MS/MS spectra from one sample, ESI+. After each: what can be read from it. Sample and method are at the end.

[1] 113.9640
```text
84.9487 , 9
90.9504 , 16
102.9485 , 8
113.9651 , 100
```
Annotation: Likely inorganic or metal-containing ion. This scan alone may not settle the call. Confidence 0.77. Retention 2.8 min.

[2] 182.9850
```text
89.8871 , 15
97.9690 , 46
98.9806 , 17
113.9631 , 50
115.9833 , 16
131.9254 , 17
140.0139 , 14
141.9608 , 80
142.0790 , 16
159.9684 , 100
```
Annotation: Likely inorganic or metal-containing ion. Confidence 0.80. Retention 2.8 min.

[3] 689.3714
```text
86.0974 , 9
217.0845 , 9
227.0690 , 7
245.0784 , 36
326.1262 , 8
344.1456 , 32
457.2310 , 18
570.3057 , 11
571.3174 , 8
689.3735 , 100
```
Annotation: Ion formula probably C30H53N6O12+. Confidence 0.58. Retention 2.9 min.
Fragment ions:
689.3735: C30H53N6O12+ (precursor)
326.1262: C16H16N5O3+
227.0690: C10H7N6O+
217.0845: C9H9N6O+
86.0974: C5H12N+
Ranked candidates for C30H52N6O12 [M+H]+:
CCC(C)C(NC(=O)C(N)CC(C)C)C(=O)NC(CCC(=O)O)C(=O)NC(CO)C(=O)NC(CC(=O)O)C(=O)NC(CC(C)C)C(=O)O, p=21%
CCC(C)C(N)C(=O)NC(CC(=O)O)C(=O)NC(CC(=O)O)C(=O)NC(C(=O)NC(CC(C)C)C(=O)NC(C(=O)O)C(C)O)C(C)CC (in silico), p=3%
none of these, p=76%

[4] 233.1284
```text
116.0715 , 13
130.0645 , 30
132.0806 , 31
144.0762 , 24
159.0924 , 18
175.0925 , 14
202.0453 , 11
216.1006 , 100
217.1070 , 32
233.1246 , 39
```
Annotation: Composition C13H17N2O2+; not identified further. This scan alone may not settle the call. Retention 2.9 min.

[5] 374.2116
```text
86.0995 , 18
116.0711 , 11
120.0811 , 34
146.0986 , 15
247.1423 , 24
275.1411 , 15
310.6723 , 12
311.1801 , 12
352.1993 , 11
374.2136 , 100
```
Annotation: Small ions: 120.0811 C8H10N+, 116.0711 C5H10NO2+. Retention 3.0 min.

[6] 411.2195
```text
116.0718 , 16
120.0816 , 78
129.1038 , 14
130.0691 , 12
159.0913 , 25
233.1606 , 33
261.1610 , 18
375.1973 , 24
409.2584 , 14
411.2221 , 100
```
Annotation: Ion formula probably C23H28FN4O2+. Confidence 0.66. Retention 3.0 min.
Fragment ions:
411.2221: C23H28FN4O2+ (precursor)
261.1610: C15H21N2O2+ (C8H7FN2 lost)
159.0913: C10H11N2+
116.0718: C5H10NO2+
Ranked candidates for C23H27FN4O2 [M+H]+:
Risperidone, Cc1nc2n(c(=O)c1CCN1CCC(c3noc4cc(F)ccc34)CC1)CCCC2, p=36%
none of these, p=64%

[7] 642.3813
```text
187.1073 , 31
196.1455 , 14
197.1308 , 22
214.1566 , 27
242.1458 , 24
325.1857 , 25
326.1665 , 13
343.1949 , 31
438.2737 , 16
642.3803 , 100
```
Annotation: Ion C29H52N7O9+, likely [M+H]+ of C29H51N7O9; structure open. This scan alone may not settle the call. Confidence 0.83. Retention 3.0 min.
Fragment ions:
642.3803: C29H52N7O9+ (precursor)
343.1949: C10H27N6O7+
326.1665: C22H20N3+
242.1458: C6H20N5O5+
214.1566: C10H20N3O2+
196.1455: C10H18N3O+

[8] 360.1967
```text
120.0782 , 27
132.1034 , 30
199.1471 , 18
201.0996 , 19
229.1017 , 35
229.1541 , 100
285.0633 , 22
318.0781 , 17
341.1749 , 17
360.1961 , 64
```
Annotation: Ion formula probably C16H30N3O4S+. This scan alone may not settle the call. Retention 3.1 min.

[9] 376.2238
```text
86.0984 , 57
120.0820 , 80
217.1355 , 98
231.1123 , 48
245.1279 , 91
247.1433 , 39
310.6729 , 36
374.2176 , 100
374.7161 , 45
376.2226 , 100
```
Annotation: Ion formula probably C20H30N3O4+. Retention 3.1 min.

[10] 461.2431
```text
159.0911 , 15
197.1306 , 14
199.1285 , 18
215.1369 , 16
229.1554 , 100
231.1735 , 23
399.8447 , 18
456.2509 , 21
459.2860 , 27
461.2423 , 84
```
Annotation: Composition C20H37N4O6S+; not identified further. This scan alone may not settle the call. Retention 3.1 min.

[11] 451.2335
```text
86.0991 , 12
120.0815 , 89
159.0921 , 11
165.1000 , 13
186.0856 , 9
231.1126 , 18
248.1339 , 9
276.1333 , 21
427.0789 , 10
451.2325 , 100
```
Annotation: Small ions: 159.0921 C10H11N2+, 120.0815 C8H10N+. Retention 3.2 min.

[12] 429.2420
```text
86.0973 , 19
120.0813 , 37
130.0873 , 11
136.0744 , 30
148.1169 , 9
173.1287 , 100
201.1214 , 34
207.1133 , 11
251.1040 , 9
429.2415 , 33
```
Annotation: Small ions: 130.0873 C6H12NO2+, 120.0813 C8H10N+, 86.0973 C5H12N+. Retention 3.2 min.

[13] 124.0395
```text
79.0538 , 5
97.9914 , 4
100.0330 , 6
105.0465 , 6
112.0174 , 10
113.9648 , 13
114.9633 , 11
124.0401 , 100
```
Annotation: Ion formula probably C6H6NO2+. Retention 3.3 min.

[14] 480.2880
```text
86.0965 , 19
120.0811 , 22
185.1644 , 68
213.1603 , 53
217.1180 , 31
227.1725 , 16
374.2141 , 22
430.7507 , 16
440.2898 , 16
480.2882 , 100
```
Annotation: Small ions: 120.0811 C8H10N+, 86.0965 C5H12N+. Retention 3.3 min.

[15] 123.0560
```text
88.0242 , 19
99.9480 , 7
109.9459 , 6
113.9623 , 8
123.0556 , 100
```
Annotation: Ion C6H7N2O+, likely [M+H]+ of C6H6N2O; structure open. Retention 3.4 min.

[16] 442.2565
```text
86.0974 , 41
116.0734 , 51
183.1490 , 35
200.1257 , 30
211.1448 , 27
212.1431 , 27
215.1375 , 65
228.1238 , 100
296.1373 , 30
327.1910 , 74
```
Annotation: Ion formula probably C21H36N3O7+. This scan alone may not settle the call. Retention 3.4 min.

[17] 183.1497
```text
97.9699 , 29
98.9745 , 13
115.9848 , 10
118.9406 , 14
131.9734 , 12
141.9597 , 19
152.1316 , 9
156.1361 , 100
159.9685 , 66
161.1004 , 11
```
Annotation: Composition C10H19N2O+; not identified further. This scan alone may not settle the call. Some main peaks are unassigned, so the spectrum may be mixed. Retention 3.5 min.

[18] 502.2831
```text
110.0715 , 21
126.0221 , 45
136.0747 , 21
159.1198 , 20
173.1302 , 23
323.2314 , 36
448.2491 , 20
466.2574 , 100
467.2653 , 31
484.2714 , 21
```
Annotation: Ion formula probably C25H44NO7S+. This scan alone may not settle the call. Retention 3.6 min.

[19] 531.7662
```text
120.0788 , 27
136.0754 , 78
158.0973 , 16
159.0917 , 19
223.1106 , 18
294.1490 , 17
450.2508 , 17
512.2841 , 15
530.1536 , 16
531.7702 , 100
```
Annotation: Small ions: 159.0917 C10H11N2+, 158.0973 C11H12N+. Retention 3.6 min.

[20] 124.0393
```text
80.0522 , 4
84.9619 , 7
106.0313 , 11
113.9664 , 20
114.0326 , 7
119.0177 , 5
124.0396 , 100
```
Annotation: Composition C6H6NO2+; not identified further. This scan alone may not settle the call. Retention 3.6 min.

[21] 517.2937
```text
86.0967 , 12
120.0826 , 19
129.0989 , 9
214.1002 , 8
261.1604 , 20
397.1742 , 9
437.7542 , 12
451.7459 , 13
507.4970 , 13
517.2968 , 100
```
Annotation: Small ions: 86.0967 C5H12N+. Retention 3.7 min.

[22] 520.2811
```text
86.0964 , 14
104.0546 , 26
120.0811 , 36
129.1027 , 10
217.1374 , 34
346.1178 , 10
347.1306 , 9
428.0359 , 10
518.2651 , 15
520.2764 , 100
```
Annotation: Small ions: 129.1027 C6H13N2O+, 120.0811 C8H10N+, 86.0964 C5H12N+. Retention 3.9 min.

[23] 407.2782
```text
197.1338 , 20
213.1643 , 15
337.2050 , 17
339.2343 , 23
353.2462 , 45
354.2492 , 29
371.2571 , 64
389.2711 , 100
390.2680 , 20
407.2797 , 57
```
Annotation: Ion C24H39O5+, likely [M+H]+ of C24H38O5; structure open. Retention 4.0 min.

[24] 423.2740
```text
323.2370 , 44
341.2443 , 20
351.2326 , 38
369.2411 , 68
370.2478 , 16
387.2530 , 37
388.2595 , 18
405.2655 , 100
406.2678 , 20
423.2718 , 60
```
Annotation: Losses from the precursor: H2O to 405.2655, 2 H2O to 387.2530. Retention 4.1 min.

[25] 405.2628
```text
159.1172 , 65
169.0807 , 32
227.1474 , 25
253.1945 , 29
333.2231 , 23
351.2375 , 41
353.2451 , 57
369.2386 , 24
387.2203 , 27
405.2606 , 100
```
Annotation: Small ions: 159.1172 C12H15+. Retention 4.1 min.

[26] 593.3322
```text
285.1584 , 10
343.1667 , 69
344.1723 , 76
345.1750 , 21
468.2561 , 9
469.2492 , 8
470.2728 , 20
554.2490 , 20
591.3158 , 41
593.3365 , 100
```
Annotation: Ion formula probably C33H45N4O6+. This scan alone may not settle the call. Retention 4.1 min.

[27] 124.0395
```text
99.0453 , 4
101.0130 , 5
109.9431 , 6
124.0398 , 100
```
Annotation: Ion formula probably C6H6NO2+. Retention 4.1 min.

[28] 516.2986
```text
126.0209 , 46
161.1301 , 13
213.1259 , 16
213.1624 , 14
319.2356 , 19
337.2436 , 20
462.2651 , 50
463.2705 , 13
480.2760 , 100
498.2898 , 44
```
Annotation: Composition C26H46NO7S+; not identified further. Retention 4.1 min.

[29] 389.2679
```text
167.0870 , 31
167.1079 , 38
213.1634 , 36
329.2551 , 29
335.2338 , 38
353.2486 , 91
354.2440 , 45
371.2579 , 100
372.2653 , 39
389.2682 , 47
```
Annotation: Composition C24H37O4+; not identified further. Retention 4.2 min.

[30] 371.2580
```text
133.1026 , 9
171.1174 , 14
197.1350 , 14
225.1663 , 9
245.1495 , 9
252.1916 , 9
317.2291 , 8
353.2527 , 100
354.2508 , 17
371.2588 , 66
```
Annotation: Composition C24H35O3+; not identified further. Retention 4.2 min.

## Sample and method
Organism or sample type: Mus musculus
Acquired on: maXis
This injection: antibiotics: none; material: feces; strain: C57Bl/6; time: 11 months; method: reverse phase C18, ESI positive, maXis Impact HD; genotype: wild type; extract: ethanol-water (9:1); treatment: high-fat diet; health: NASH, obesity, HCC
Dataset: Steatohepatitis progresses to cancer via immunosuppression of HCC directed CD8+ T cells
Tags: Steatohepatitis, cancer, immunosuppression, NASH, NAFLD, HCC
